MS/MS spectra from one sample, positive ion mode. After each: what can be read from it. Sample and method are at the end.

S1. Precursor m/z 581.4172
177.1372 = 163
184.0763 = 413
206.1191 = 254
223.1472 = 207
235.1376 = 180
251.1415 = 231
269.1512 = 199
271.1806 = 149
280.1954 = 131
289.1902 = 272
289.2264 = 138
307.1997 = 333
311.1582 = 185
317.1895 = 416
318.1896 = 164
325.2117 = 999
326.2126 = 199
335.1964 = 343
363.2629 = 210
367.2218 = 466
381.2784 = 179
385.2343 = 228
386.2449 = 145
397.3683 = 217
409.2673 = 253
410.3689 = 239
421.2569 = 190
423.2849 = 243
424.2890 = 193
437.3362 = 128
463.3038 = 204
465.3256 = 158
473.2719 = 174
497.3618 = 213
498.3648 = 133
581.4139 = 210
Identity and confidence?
Tentative formulas, best first: C32H57N2O7+ (score 0.24, explains 96%). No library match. Retention time: 9.0 min.

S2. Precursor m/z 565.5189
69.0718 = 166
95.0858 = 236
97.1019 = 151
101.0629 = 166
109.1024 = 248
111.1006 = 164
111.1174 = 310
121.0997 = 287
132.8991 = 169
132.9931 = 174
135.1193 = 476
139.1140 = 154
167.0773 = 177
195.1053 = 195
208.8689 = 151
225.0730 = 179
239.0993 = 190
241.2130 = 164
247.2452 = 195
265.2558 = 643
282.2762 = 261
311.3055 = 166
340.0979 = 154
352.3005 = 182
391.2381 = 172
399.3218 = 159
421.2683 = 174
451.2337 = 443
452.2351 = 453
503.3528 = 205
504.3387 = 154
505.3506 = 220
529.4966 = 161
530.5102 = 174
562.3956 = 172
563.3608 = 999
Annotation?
Ion formula probably C36H69O4+. Much of the strong signal is not assigned to this ion. Retention time: 9.2 min.

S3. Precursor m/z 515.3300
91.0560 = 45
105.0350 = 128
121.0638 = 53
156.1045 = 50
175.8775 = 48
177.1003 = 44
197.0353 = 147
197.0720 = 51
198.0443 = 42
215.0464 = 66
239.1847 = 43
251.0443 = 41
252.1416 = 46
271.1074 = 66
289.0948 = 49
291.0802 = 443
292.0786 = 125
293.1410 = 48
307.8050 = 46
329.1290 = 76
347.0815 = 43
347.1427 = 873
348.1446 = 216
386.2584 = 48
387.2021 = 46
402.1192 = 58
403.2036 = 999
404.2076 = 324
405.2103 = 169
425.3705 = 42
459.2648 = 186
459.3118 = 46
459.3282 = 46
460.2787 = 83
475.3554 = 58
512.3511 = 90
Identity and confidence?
C31H48O4P+; most likely C31H47O4P as [M+H]+. No structure assigned. Retention time: 9.5 min.
Candidates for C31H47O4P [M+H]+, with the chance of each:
- 0.06 CC(=O)CP(=O)(Oc1ccc(C(C)(C)C)cc1C(C)(C)C)Oc1ccc(C(C)(C)C)cc1C(C)(C)C (in silico)
- 0.06 CC(C)(C)c1cc2c(c(C(C)(C)C)c1)OP(=O)(O)Oc1c(cc(C(C)(C)C)cc1C(C)(C)C)CCC2
- 0.88 not listed
Peak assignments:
- 121.0638 C8H9O+
- 197.0353 C9H10O3P+
- 215.0464 C9H12O4P+
- 271.1074 C13H20O4P+
- 291.0802 C15H16O4P+
- 329.1290 C19H22O3P+
- 347.1427 C19H24O4P+
- 403.2036 C23H32O4P+
- 459.2648 C27H40O4P+

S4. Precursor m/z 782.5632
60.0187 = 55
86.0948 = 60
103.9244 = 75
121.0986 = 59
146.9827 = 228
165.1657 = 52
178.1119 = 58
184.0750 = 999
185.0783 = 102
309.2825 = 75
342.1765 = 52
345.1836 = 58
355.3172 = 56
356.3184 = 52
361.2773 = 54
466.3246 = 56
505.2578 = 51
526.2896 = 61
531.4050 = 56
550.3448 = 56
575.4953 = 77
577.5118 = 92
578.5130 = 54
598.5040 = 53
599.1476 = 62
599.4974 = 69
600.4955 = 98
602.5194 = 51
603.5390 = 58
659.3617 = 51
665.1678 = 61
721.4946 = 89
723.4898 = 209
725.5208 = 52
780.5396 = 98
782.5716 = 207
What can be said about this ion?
C44H81NO8P+; most likely C44H80NO8P as [M+H]+. No structure assigned. A better scan would help confirm this. Retention time: 8.8 min.
Peak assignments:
- 356.3184 C21H42NO3+
- 526.2896 C27H45NO7P+
- 531.4050 C33H55O5+
- 578.5130 C36H68NO4+
- 782.5716 C44H81NO8P+ (precursor)

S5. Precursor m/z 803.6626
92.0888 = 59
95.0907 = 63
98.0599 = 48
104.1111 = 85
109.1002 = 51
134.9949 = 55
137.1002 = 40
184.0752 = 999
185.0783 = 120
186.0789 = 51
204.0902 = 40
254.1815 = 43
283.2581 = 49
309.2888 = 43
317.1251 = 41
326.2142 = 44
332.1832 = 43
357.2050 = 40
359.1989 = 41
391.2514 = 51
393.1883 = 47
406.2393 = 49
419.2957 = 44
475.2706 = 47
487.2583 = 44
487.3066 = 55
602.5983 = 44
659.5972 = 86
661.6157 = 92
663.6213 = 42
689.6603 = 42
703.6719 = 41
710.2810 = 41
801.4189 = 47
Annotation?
Likely the lipid SM 40:1;O3 (C45H91N2O7P, [M+H]+). Retention time: 8.8 min.
Peak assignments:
- 98.0599 C5H8NO+
- 109.1002 C8H13+
- 134.9949 C2H4N2O3P+
- 184.0752 C12H10NO+
- 309.2888 C19H37N2O+
- 317.1251 C13H22N2O5P+
- 326.2142 C21H28NO2+

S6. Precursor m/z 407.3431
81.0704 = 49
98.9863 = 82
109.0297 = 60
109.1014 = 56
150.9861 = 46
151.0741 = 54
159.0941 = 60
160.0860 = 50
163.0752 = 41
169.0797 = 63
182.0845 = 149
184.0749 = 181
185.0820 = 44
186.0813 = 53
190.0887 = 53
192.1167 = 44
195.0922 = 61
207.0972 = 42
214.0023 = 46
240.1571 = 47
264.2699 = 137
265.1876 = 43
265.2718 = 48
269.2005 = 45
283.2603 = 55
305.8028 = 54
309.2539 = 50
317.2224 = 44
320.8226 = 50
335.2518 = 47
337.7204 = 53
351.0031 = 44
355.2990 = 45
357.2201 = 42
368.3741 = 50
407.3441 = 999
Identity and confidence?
Fragments with one fitting formula: 109.1014 C8H13+, 109.0297 C6H5O2+, 81.0704 C6H9+. No confident formula. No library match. Retention time: 8.8 min.

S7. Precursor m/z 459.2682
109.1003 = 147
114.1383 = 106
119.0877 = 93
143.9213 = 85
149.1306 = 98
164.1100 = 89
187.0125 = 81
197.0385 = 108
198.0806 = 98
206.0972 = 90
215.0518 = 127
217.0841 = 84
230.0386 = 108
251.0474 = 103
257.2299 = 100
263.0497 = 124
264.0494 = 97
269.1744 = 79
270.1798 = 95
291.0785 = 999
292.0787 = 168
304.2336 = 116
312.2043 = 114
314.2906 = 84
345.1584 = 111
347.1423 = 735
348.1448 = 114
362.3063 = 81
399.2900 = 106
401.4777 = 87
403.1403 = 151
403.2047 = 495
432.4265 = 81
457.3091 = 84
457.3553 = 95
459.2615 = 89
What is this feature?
Neutral losses: C4H8 to 403.2047. Tentative formulas, best first: C20H40N2NaO8+ (score 0.10, explains 67%). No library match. Retention time: 9.1 min.

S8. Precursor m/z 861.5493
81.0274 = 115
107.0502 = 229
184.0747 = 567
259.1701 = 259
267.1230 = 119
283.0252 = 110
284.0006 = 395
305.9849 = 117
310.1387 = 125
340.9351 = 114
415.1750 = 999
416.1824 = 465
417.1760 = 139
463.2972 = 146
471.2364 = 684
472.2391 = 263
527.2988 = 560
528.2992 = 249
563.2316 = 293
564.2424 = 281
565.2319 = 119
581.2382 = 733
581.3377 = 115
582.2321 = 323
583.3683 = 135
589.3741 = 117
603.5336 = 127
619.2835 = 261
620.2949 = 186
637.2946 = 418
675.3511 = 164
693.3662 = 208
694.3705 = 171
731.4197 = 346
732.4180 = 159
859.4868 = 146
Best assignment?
Fragments with one fitting formula: 107.0502 C7H7O+. No confident formula. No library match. Retention time: 9.5 min.

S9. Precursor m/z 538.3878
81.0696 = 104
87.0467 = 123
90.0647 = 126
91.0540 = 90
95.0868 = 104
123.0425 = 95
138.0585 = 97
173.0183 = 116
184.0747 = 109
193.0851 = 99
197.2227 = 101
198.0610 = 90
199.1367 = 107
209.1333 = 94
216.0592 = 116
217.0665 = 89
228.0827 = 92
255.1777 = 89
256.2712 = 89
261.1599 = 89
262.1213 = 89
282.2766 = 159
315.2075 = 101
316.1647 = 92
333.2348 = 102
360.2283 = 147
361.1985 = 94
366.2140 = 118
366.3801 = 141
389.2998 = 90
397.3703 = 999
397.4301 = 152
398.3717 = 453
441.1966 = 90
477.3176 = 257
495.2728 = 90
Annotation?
Ion formula probably C27H57NO7P+. Class: Glycerophospholipids. Retention time: 8.8 min.
Peak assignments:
- 81.0696 C6H9+
- 91.0540 C7H7+
- 95.0868 C7H11+
- 193.0851 C11H13O3+
- 209.1333 C16H17+
- 261.1599 C13H26O3P+
- 397.3703 C25H49O3+

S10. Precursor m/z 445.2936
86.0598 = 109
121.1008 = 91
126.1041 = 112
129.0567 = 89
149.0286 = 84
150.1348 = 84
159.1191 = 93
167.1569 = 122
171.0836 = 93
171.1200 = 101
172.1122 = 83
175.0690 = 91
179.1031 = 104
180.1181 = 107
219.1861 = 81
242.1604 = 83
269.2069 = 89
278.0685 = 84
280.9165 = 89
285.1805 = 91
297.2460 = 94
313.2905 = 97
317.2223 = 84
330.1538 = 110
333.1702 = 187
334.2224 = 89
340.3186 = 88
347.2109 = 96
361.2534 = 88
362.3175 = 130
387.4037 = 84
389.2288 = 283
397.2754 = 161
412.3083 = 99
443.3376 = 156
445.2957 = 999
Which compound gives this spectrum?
Ion formula probably C25H42NaO5+. Another ion of the same compound would help confirm this. Retention time: 9.0 min.

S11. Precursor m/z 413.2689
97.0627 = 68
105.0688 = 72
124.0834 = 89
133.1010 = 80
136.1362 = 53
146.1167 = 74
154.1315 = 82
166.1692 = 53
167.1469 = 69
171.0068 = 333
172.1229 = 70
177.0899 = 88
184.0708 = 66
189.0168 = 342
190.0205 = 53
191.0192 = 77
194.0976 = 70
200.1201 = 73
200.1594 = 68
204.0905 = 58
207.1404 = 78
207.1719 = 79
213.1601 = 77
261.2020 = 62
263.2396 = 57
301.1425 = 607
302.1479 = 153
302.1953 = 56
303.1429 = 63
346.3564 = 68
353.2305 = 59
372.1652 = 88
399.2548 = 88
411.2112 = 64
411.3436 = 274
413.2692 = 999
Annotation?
C24H38NaO4+; most likely C24H38O4 as [M+Na]+. No structure assigned. Retention time: 9.8 min.

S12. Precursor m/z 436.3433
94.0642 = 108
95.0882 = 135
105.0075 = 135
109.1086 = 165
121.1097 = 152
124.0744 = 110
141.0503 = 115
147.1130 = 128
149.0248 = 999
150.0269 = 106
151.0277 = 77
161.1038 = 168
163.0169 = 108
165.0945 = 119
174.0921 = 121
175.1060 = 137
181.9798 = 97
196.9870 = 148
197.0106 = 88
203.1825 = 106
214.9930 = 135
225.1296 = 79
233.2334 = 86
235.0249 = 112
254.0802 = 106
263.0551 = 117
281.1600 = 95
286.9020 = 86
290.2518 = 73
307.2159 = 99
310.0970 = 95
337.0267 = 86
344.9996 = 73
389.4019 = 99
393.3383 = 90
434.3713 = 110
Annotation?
Ion formula probably C26H46NO4+. Retention time: 9.8 min.

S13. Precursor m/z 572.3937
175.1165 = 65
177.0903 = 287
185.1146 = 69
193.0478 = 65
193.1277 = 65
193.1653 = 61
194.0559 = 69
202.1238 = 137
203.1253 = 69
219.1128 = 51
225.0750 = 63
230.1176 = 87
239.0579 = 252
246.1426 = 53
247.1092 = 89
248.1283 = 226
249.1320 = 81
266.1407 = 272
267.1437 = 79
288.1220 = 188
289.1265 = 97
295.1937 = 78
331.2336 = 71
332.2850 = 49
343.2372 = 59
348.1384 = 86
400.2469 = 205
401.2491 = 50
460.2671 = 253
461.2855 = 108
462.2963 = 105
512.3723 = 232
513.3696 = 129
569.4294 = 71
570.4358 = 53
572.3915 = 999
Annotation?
Neutral losses: C2H4O2 to 512.3723. No confident formula. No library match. Retention time: 9.9 min.

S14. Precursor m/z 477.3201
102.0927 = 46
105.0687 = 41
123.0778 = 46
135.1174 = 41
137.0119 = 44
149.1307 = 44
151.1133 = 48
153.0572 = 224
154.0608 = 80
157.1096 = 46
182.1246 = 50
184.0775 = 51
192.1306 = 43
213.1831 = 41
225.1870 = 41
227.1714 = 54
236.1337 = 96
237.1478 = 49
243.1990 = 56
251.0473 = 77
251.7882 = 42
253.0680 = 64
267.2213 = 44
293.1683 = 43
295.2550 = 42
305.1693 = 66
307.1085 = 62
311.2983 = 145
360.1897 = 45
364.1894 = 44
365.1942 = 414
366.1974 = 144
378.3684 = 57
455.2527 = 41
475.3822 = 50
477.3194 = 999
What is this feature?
Fragments with one fitting formula: 135.1174 C10H15+, 102.0927 C5H12NO+. No confident formula. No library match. Retention time: 9.6 min.

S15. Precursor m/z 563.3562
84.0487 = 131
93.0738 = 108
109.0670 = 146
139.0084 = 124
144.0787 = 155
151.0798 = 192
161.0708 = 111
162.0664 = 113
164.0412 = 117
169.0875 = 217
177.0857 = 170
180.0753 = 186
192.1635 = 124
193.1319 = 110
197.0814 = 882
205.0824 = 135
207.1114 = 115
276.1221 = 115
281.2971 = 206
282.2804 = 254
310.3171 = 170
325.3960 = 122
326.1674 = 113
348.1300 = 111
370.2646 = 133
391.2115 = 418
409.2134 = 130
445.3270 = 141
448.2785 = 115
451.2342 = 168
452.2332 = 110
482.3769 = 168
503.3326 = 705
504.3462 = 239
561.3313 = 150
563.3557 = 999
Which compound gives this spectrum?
Ion formula probably C30H52NaO8+. Retention time: 9.5 min.
Peak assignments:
- 197.0814 C10H13O4+
- 205.0824 C10H14NaO3+
- 391.2115 C20H32NaO6+
- 445.3270 C26H46NaO4+
- 451.2342 C22H36NaO8+
- 503.3326 C28H48NaO6+
- 563.3557 C30H52NaO8+ (precursor)

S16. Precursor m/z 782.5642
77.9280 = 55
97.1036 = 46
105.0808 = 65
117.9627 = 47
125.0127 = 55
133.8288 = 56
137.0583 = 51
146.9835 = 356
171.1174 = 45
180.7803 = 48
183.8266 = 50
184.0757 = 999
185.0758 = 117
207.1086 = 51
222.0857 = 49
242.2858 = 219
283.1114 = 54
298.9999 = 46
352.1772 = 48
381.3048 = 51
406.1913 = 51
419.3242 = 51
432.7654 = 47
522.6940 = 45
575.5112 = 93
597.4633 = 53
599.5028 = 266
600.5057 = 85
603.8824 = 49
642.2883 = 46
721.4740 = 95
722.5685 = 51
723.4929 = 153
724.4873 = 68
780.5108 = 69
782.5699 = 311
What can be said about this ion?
Ion formula probably C42H82NNaO8P+. Class: Glycerophospholipids. Retention time: 9.6 min.
Peak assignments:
- 137.0583 C6H10NaO2+
- 146.9835 C4H4O4P+
- 171.1174 C13H15+
- 184.0757 C12H10NO+
- 222.0857 C6H18NNaO4P+
- 242.2858 C16H36N+
- 722.5685 C39H81NO8P+
- 723.4929 C39H73NaO8P+
- 724.4873 C38H72NNaO8P+
- 782.5699 C42H82NNaO8P+ (precursor)

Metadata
Organism listed for the study: Homo sapiens
Instrument: maXis
Preparation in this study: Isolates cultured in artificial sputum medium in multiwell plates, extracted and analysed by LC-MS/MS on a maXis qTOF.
Medium: artificial sputum medium
Material: culture
Title: CF Strains ASM Media
Keywords: Cystic Fibrosis, isolates, pathogen
